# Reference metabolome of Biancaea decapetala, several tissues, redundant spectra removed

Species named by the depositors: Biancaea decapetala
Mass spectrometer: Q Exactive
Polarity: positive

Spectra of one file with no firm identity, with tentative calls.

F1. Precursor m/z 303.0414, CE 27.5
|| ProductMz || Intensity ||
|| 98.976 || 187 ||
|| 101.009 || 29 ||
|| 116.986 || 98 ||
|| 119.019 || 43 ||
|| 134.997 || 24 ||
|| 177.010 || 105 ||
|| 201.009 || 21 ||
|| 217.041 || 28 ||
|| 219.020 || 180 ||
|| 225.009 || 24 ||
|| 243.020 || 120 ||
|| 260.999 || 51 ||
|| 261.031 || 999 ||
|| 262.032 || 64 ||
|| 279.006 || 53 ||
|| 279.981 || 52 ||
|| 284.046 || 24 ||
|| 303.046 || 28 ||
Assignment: Neutral losses: C2H2O to 261.031, C2H4O2 to 243.020. Formula: undetermined. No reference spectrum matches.

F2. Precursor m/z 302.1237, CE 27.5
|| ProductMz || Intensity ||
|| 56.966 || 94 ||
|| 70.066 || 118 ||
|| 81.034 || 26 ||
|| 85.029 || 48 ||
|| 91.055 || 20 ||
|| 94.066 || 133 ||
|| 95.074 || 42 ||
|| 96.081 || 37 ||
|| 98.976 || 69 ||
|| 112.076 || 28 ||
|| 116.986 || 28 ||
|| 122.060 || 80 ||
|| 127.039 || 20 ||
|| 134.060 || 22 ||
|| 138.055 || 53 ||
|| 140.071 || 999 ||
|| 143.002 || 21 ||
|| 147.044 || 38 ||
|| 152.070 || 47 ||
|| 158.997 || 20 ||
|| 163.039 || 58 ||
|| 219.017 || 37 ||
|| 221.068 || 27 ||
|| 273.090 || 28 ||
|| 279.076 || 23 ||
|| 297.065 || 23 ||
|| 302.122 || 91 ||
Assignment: Neutral losses: C6H10O5 to 140.071. Likely formula C13H19NO7 ([M+H]+, ion C13H20NO7+). (p = 0.80)

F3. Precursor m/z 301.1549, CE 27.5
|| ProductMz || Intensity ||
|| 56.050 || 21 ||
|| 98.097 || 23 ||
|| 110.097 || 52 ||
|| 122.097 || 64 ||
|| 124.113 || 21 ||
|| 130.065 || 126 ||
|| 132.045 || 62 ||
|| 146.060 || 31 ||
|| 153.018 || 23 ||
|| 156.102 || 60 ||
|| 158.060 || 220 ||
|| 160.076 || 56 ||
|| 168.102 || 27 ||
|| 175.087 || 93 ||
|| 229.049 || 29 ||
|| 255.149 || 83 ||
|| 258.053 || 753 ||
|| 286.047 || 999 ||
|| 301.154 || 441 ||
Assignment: Low-mass fragments fit 156.102 C8H14NO2+, 130.065 C9H8N+, 122.097 C8H12N+, 110.097 C7H12N+. Formula: undetermined. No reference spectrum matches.

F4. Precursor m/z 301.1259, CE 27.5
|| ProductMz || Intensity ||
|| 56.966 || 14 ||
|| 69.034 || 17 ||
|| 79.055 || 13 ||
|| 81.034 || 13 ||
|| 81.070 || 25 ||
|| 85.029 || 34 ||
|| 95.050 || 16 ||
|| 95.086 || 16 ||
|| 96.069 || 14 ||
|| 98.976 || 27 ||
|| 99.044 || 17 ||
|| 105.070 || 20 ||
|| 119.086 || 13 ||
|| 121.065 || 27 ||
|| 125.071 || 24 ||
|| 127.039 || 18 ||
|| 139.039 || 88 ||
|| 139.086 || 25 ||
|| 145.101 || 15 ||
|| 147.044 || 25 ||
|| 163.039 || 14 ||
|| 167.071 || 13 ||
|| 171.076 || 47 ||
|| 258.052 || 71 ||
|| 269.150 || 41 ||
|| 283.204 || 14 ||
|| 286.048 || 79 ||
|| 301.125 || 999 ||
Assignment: Low-mass fragments fit 171.076 C7H11N2O3+, 139.086 C7H11N2O+, 125.071 C6H9N2O+, 121.065 C8H9O+, 105.070 C8H9+, 99.044 C5H7O2+, 85.029 C4H5O2+, 81.070 C6H9+. Formula: undetermined. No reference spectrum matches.

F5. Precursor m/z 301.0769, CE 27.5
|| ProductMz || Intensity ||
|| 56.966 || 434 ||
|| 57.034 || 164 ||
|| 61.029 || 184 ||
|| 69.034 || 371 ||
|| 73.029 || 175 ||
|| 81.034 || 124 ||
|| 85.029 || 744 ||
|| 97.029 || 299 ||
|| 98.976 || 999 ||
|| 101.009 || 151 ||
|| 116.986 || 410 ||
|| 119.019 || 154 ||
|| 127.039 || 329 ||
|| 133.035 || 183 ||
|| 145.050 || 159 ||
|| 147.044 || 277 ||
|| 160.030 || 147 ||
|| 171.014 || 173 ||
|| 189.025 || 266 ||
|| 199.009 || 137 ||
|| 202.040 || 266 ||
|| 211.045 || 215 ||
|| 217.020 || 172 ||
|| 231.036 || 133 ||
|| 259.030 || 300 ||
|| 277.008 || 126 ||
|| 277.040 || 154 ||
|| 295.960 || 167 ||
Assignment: Reads as calcium adduct ion (CaC10H19N3O3S+). (p = 0.53)

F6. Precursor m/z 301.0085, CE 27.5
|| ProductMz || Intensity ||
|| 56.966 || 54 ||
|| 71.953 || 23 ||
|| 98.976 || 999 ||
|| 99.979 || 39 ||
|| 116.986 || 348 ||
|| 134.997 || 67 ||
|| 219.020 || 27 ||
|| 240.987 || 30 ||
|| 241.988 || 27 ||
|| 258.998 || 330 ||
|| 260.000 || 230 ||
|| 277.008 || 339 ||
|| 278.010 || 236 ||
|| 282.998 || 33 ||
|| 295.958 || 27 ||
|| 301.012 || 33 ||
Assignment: Reads as calcium adduct ion (CaC13H11NO3S+). (p = 0.52)

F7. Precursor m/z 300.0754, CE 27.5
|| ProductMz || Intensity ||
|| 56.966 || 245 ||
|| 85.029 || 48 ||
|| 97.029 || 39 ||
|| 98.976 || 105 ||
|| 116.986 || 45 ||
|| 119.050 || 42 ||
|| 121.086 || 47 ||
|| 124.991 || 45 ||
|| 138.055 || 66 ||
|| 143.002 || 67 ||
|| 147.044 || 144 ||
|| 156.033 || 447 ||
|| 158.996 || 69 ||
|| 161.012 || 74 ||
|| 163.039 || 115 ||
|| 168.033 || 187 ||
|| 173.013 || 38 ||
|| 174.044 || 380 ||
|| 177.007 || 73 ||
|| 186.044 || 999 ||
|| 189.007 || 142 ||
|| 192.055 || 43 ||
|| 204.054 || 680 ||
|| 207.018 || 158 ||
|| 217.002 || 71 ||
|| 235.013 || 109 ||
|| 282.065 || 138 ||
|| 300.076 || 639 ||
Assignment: Neutral losses: H2O to 282.065, C5H8O4 to 168.033. Low-mass fragments fit 138.055 C7H8NO2+. Formula: undetermined. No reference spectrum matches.

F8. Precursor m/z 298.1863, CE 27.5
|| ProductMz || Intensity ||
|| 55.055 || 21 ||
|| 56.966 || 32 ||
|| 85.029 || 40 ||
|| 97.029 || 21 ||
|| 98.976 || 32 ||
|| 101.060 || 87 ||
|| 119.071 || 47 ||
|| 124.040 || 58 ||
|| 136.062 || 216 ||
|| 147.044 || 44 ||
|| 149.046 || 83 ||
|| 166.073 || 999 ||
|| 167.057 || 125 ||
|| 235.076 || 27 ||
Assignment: Best ion formula, uncertain: C12H28NO7+. This spectrum alone may not be enough to confirm it.

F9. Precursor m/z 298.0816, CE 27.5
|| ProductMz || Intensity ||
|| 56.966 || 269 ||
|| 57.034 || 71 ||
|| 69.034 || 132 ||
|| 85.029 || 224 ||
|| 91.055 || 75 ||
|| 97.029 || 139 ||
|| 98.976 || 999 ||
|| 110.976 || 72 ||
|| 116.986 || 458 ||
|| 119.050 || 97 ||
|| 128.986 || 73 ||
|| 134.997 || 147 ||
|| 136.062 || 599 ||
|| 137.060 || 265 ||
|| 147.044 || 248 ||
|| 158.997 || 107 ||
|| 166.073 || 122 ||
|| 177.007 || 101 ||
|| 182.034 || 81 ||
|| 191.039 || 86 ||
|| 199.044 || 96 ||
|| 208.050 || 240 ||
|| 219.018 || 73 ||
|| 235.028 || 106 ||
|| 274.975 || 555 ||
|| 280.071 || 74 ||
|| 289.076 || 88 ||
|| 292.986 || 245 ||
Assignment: Low-mass fragments fit 166.073 C6H8N5O+, 137.060 C8H9O2+, 136.062 C5H6N5+, 97.029 C5H5O2+, 91.055 C7H7+. Commonly read as 136.062 (protonated adenine), though other structures fit. Formula: undetermined. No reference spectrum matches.

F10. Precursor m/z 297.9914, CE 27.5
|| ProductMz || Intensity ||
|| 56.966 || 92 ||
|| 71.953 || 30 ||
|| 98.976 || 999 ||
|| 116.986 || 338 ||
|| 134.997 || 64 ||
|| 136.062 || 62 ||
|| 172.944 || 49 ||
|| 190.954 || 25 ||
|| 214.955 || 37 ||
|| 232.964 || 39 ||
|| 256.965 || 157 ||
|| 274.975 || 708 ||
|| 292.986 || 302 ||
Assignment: Likely inorganic or metal-containing ion. (p = 0.80)

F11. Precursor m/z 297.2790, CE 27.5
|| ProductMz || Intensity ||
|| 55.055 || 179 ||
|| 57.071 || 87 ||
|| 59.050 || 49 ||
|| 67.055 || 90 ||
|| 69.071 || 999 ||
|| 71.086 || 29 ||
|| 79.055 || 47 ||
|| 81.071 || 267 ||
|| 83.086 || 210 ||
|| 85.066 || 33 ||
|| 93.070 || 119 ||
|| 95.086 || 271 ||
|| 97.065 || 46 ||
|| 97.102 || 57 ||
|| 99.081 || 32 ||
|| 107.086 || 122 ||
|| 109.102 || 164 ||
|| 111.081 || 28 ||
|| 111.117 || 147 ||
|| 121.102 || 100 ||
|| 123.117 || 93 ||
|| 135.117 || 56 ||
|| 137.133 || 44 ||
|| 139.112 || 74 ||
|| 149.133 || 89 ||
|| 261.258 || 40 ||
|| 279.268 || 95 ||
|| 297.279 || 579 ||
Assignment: Likely formula C19H36O2 ([M+H]+, ion C19H37O2+). (p = 0.75)

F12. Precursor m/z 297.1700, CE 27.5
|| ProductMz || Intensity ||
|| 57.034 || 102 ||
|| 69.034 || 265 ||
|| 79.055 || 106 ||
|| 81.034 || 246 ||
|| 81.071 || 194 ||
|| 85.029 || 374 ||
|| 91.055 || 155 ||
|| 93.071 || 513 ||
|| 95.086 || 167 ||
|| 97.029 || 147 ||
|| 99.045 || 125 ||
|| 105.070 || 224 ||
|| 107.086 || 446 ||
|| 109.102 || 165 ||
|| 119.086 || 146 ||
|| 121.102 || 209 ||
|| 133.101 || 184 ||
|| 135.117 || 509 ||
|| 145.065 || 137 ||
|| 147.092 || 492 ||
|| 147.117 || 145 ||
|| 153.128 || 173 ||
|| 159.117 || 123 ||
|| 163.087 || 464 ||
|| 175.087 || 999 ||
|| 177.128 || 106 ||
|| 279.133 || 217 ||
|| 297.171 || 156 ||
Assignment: Neutral losses: C6H10O5 to 135.117. Composition C16H25O5+; not identified further. (p = 1.00)

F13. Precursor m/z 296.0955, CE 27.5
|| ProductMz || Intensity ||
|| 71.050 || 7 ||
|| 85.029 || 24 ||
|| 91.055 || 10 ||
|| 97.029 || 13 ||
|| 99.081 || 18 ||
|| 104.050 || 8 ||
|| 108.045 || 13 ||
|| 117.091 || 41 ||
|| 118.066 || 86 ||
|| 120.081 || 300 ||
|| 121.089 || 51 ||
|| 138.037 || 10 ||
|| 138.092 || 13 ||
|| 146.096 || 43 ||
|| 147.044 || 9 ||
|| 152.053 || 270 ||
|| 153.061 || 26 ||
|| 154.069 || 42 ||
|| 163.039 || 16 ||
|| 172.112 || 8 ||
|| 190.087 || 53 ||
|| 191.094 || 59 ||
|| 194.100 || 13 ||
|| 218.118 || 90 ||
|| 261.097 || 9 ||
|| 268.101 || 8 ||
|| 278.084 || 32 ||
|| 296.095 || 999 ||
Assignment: Best ion formula, uncertain: C14H18NO4S+. (p = 0.59)

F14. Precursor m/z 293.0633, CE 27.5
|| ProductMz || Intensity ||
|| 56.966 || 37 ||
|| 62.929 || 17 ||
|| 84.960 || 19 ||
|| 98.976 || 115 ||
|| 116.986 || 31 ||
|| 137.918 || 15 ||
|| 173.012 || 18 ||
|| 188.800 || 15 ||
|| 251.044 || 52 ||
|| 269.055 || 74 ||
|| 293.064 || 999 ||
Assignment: Likely inorganic or metal-containing ion. (p = 0.80)

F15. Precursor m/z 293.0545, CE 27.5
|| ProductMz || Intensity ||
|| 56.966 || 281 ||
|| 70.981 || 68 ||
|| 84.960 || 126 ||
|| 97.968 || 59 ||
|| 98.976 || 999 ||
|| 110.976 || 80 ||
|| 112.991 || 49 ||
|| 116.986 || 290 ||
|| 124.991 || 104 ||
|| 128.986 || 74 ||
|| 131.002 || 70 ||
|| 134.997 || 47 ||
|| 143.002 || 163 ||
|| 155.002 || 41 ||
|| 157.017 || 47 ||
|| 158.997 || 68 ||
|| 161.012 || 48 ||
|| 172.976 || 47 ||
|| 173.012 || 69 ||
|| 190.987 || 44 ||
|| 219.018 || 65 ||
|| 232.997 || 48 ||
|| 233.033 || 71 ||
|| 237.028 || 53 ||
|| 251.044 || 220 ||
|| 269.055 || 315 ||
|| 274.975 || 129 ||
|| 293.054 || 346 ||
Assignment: Reads as calcium adduct ion (CaC9H17O8+). (p = 0.84)

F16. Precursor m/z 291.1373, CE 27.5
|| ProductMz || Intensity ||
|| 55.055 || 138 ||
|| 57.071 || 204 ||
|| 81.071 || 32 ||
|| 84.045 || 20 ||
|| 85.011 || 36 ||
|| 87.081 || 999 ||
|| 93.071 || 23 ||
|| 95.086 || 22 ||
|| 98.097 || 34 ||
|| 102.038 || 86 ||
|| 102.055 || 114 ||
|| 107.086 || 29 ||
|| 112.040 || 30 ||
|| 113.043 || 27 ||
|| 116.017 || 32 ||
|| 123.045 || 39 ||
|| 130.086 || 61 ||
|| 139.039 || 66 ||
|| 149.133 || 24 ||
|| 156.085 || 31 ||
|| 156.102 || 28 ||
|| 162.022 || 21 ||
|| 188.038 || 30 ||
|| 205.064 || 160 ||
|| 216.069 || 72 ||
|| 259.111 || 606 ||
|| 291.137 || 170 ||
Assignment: Neutral losses: CH4O to 259.111. Best ion formula, uncertain: C12H23N2O4S+. (p = 0.78)

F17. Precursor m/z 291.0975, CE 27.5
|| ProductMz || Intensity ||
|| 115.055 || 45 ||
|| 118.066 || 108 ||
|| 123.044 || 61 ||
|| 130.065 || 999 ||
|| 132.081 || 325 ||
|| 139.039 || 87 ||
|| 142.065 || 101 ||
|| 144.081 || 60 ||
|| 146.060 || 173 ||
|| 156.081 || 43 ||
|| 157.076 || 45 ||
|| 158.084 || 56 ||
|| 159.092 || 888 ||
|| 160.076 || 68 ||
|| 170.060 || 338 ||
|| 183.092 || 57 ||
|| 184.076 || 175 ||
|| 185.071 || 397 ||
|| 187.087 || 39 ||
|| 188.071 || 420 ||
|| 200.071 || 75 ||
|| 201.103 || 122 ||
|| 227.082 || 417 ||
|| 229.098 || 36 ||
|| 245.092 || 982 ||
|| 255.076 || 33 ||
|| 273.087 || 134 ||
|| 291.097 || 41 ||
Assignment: Neutral losses: H2O to 273.087, CH2O2 to 245.092, CH2O2 + H2O to 227.082. [M+H]+ of C14H14N2O5; best candidate, uncertain: Malonyltryptophan, O=C(O)CC(=O)NC(Cc1c[nH]c2ccccc12)C(=O)O. Likely class: Carboxylic acids and derivatives. (p = 0.68).
Structure candidates for C14H14N2O5 [M+H]+, most likely first: Malonyltryptophan, O=C(O)CC(=O)NC(Cc1c[nH]c2ccccc12)C(=O)O 0.68; none of these 0.32

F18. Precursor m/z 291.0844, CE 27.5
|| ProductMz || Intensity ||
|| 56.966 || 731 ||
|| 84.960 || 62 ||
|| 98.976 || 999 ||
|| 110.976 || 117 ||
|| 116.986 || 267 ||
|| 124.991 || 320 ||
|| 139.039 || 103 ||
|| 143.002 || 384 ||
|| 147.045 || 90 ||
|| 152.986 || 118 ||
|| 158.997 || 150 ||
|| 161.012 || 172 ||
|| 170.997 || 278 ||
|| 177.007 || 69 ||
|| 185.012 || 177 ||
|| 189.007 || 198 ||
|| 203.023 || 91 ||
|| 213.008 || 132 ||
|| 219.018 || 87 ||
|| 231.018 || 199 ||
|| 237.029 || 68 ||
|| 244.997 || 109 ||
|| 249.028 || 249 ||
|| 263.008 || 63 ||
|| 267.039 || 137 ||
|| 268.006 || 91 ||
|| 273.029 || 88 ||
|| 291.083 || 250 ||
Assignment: Reads as calcium adduct ion (CaC7H20N2O6Na+). (p = 0.65)

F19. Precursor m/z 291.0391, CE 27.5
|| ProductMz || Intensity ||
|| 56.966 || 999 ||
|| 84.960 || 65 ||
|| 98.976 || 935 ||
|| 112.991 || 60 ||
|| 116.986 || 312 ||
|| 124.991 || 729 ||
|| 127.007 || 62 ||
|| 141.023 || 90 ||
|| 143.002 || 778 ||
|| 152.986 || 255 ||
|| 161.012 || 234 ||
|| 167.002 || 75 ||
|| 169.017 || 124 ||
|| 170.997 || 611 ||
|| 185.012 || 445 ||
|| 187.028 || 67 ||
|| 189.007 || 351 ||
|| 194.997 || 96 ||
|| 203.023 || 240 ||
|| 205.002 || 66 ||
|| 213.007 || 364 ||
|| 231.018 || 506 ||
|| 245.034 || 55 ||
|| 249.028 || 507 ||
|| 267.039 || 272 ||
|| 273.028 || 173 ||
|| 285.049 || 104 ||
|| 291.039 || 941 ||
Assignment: Reads as calcium adduct ion (CaC9H15O8+). (p = 0.93)
